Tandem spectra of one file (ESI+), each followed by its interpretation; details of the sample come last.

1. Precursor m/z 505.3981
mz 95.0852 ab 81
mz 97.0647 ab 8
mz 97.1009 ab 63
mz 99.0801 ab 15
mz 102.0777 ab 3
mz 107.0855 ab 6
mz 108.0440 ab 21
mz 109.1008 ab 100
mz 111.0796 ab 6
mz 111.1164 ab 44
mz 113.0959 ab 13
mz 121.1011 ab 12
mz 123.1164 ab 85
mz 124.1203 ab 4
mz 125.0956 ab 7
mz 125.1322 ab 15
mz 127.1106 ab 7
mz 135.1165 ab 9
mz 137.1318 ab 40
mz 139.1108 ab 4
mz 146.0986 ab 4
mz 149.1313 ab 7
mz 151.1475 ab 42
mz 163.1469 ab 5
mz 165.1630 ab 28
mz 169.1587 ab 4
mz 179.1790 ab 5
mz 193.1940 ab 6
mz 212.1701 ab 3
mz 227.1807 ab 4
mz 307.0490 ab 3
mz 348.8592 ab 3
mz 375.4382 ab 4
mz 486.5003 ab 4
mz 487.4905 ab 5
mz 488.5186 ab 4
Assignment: Formula candidates: C30H53N2O4+ (100% of fragment height). The first would be C30H52N2O4 as [M+H]+. Assuming C30H53N2O4+: fragments: 193.1940 C14H25+, 179.1790 C13H23+, 169.1587 C11H21O+, 165.1630 C12H21+, 163.1469 C12H19+, 151.1475 C11H19+, 149.1313 C11H17+, 139.1108 C9H15O+, 137.1318 C10H17+, 135.1165 C10H15+, 127.1106 C8H15O+, 125.1322 C9H17+, 125.0956 C8H13O+, 123.1164 C9H15+, 121.1011 C9H13+, 113.0959 C7H13O+, 111.1164 C8H15+, 111.0796 C7H11O+, 109.1008 C8H13+, 108.0440 C6H6NO+, 107.0855 C8H11+, 99.0801 C6H11O+, 97.1009 C7H13+, 97.0647 C6H9O+, 95.0852 C7H11+. Elutes at 62.5 min.

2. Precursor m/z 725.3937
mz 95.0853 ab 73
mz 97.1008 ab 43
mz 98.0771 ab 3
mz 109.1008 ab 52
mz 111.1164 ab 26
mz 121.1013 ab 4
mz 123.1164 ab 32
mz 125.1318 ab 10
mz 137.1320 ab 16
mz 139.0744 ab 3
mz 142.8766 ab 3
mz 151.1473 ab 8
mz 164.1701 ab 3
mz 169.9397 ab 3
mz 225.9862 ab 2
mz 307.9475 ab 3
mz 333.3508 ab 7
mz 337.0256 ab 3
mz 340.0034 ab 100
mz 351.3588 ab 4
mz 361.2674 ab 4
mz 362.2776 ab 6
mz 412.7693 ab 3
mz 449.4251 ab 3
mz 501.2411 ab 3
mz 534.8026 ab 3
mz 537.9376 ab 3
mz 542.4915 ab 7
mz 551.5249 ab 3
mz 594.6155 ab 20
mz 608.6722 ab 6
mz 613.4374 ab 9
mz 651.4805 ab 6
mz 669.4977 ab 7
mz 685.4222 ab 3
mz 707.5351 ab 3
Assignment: Small ions: 151.1473 C11H19+, 137.1320 C10H17+, 125.1318 C9H17+, 123.1164 C9H15+, 111.1164 C8H15+, 109.1008 C8H13+, 97.1008 C7H13+, 95.0853 C7H11+. Elutes at 62.6 min.

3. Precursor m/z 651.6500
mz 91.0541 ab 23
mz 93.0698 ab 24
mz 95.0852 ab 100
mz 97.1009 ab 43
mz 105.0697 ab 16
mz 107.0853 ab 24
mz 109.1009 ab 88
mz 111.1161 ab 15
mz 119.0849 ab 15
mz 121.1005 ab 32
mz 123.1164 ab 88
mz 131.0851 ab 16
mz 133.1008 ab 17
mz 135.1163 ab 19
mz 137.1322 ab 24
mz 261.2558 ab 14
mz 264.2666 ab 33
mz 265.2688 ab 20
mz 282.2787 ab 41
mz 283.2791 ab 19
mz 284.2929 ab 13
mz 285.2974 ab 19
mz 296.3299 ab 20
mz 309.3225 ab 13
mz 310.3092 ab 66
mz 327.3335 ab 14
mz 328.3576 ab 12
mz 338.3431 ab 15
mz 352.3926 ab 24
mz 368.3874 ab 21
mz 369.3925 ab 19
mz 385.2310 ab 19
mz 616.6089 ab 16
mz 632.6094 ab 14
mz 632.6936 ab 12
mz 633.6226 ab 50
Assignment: Likely inorganic or metal-containing ion. This scan alone may not settle the call. Elutes at 62.6 min.

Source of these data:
Source: Homo sapiens
Mass spectrometer: LTQ Orbitrap Velos
Run details: time: 36 h; method: lipidomics LC-MS/MS, HSST3 column, positive mode; material: primary lung fibroblasts; treatment: mock infection (control)
Data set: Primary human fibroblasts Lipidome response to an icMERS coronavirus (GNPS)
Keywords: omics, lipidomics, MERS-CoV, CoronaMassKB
